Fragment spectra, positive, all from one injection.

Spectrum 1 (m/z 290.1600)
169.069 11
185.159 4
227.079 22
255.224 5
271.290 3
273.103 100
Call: Ion formula C13H24NO6+; adduct and structure open. This scan alone may not settle the call. Some main peaks are unassigned, so the spectrum may be mixed. Retention 144 s.

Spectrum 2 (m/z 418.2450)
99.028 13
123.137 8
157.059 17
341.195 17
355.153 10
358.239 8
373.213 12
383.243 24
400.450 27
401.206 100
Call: Best ion formula, uncertain: C20H36NO8+. This scan alone may not settle the call. Retention 147 s.

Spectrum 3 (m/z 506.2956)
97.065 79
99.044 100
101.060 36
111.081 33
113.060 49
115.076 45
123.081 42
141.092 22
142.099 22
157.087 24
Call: By mass alone: 157.087 C8H13O3+, 141.092 C8H13O2+, 123.081 C8H11O+, 115.076 C6H11O2+, 113.060 C6H9O2+, 111.081 C7H11O+, 101.060 C5H9O2+, 99.044 C5H7O2+, 97.065 C6H9O+. Candidate ion formulas, none certain: C24H44NO10+, score 0.44. Retention 147 s.

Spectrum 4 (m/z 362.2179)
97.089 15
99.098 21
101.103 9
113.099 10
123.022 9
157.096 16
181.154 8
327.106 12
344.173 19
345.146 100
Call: Ion formula C17H32NO7+; adduct and structure open. This scan alone may not settle the call. Some main peaks are unassigned, so the spectrum may be mixed. Retention 150 s.

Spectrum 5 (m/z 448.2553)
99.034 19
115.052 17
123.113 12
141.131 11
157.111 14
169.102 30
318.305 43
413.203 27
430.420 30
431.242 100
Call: By mass alone: 169.102 C13H13+. Retention 154 s.

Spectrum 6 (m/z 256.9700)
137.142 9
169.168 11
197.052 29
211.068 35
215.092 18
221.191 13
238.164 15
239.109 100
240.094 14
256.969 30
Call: Reads as inorganic or metal-containing ion. This scan alone may not settle the call. Retention 156 s.

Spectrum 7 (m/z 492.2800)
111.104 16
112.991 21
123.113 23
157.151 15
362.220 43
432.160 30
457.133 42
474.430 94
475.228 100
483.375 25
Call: Best ion formula, uncertain: C23H42NO10+. This scan alone may not settle the call. Some main peaks are unassigned, so the spectrum may be mixed. Retention 159 s.

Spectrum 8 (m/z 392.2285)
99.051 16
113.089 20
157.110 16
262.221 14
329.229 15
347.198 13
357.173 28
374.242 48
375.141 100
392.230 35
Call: Best ion formula, uncertain: C19H30N5O4+. This scan alone may not settle the call. Some main peaks are unassigned, so the spectrum may be mixed. Retention 169 s.

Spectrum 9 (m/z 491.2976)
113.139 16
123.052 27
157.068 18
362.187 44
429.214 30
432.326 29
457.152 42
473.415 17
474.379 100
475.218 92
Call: Unknown. Retention 185 s.

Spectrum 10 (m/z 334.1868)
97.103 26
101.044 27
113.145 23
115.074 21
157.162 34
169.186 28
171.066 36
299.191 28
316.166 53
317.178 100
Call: Ion formula C15H28NO7+; adduct and structure open. This scan alone may not settle the call. Some main peaks are unassigned, so the spectrum may be mixed. Retention 194 s.

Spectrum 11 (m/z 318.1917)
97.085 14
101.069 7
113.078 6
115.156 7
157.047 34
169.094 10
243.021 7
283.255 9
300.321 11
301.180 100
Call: Ion formula C15H28NO6+; adduct and structure open. This scan alone may not settle the call. Some main peaks are unassigned, so the spectrum may be mixed. Retention 203 s.

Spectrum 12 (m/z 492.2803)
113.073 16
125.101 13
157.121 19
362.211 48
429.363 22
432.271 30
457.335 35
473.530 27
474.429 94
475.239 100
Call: Best ion formula, uncertain: C23H42NO10+. This scan alone may not settle the call. Retention 206 s.

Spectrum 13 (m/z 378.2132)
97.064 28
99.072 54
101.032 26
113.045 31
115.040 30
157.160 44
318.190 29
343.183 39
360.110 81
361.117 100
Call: Best ion formula, uncertain: C17H32NO8+. This scan alone may not settle the call. Some main peaks are unassigned, so the spectrum may be mixed. Retention 210 s.

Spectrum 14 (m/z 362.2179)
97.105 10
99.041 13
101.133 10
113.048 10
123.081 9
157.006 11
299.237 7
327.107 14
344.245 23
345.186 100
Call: Ion formula C17H32NO7+; adduct and structure open. This scan alone may not settle the call. Some main peaks are unassigned, so the spectrum may be mixed. Retention 211 s.

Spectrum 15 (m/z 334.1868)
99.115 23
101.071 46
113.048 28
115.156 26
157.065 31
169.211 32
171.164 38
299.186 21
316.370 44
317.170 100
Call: Ion formula C15H28NO7+; adduct and structure open. This scan alone may not settle the call. Some main peaks are unassigned, so the spectrum may be mixed. Retention 236 s.

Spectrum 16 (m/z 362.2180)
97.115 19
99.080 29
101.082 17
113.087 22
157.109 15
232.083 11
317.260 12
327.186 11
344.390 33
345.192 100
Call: Ion formula C17H32NO7+; adduct and structure open. This scan alone may not settle the call. Retention 236 s.

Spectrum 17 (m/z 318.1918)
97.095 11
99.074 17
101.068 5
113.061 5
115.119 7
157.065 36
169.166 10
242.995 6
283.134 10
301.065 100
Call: Ion formula C15H28NO6+; adduct and structure open. This scan alone may not settle the call. Some main peaks are unassigned, so the spectrum may be mixed. Retention 237 s.

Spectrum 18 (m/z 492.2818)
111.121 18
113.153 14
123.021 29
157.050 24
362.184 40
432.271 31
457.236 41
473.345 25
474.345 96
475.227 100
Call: Ion formula C23H42NO10+; adduct and structure open. This scan alone may not settle the call. Retention 241 s.

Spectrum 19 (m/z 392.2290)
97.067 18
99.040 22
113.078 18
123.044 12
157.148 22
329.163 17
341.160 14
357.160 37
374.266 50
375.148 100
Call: Best ion formula, uncertain: C18H34NO8+. This scan alone may not settle the call. Some main peaks are unassigned, so the spectrum may be mixed. Retention 252 s.

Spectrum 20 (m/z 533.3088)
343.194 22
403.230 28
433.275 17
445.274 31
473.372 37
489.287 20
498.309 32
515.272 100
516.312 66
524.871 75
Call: Best ion formula, uncertain: C28H46NaO8+. Some main peaks are unassigned, so the spectrum may be mixed. Retention 253 s.

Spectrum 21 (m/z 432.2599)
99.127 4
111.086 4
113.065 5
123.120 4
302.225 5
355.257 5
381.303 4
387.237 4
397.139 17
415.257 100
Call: Best ion formula, uncertain: C21H38NO8+. This scan alone may not settle the call. Retention 257 s.
Assigned peaks: 415.257 C21H37NO7+•

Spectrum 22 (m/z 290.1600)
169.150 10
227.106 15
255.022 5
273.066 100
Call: Ion formula C13H24NO6+; adduct and structure open. This scan alone may not settle the call. Some main peaks are unassigned, so the spectrum may be mixed. Retention 259 s.

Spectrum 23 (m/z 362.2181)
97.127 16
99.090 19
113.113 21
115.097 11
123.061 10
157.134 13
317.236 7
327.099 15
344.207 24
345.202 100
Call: Ion formula C17H32NO7+; adduct and structure open. This scan alone may not settle the call. Some main peaks are unassigned, so the spectrum may be mixed. Retention 261 s.

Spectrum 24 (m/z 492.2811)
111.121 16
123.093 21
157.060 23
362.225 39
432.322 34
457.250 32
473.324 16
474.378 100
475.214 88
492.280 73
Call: Ion formula C23H42NO10+; adduct and structure open. This scan alone may not settle the call. Some main peaks are unassigned, so the spectrum may be mixed. Retention 268 s.

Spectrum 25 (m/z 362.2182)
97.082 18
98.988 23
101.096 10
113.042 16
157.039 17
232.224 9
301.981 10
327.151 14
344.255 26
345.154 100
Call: Ion formula C17H32NO7+; adduct and structure open. This scan alone may not settle the call. Some main peaks are unassigned, so the spectrum may be mixed. Retention 285 s.

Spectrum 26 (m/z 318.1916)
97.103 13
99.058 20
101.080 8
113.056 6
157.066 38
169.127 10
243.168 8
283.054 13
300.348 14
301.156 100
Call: Ion formula C15H28NO6+; adduct and structure open. This scan alone may not settle the call. Some main peaks are unassigned, so the spectrum may be mixed. Retention 286 s.

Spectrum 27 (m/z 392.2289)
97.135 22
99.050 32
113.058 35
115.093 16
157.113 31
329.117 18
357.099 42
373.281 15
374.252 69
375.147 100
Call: Best ion formula, uncertain: C18H34NO8+. This scan alone may not settle the call. Some main peaks are unassigned, so the spectrum may be mixed. Retention 288 s.

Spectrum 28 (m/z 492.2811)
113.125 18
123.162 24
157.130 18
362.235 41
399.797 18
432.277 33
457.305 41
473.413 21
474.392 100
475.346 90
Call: Ion formula C23H42NO10+; adduct and structure open. This scan alone may not settle the call. Some main peaks are unassigned, so the spectrum may be mixed. Retention 306 s.

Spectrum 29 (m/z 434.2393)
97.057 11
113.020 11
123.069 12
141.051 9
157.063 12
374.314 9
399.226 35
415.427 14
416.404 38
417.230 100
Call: Best ion formula, uncertain: C20H36NO9+. This scan alone may not settle the call. Some main peaks are unassigned, so the spectrum may be mixed. Retention 315 s.

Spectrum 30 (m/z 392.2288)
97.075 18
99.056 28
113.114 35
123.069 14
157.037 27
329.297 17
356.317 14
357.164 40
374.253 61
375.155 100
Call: Best ion formula, uncertain: C18H34NO8+. This scan alone may not settle the call. Some main peaks are unassigned, so the spectrum may be mixed. Retention 317 s.

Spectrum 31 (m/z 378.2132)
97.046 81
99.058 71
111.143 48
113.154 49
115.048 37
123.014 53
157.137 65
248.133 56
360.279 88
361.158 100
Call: Unassigned. Retention 321 s.

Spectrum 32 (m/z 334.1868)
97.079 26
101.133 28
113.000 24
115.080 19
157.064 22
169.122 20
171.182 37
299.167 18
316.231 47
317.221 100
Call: Ion formula C15H28NO7+; adduct and structure open. This scan alone may not settle the call. Some main peaks are unassigned, so the spectrum may be mixed. Retention 322 s.

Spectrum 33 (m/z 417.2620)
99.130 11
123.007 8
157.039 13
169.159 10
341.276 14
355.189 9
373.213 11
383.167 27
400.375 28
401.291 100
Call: Best ion formula, uncertain: C18H42O8P+. This ion alone may not settle the call. Some main peaks are unassigned, so the spectrum may be mixed. Retention 327 s.

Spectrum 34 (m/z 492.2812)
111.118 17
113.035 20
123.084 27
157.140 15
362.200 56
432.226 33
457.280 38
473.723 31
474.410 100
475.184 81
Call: Ion formula C23H42NO10+; adduct and structure open. This scan alone may not settle the call. Retention 330 s.

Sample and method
Instrument: LTQ Velos ETD
Method: LC-MS/MS lipidomics, positive mode
Run type: blank
Title: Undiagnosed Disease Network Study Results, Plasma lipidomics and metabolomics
